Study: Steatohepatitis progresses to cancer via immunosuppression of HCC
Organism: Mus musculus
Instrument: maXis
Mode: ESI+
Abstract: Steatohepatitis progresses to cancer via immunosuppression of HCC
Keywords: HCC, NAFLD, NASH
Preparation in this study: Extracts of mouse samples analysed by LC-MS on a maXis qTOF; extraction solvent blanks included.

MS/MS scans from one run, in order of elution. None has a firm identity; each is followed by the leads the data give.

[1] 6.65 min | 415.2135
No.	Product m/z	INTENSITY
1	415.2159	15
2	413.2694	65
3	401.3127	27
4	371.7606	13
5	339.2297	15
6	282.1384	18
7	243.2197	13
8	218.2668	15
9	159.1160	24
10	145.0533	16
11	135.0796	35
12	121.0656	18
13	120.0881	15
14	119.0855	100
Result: Fragments with one fitting formula: 121.0656 C8H9O+, 119.0855 C9H11+.

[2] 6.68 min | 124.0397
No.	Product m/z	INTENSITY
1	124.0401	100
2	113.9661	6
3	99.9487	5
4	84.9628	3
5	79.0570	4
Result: Tentative composition C6H6NO2+. This scan alone may not settle the call.

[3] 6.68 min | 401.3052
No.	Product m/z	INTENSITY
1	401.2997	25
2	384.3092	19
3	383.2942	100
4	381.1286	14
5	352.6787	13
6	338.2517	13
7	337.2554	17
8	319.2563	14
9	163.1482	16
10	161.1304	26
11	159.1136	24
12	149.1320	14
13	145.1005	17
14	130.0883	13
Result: Tentative composition C26H41O3+. Much of the strong signal is not assigned to this ion.
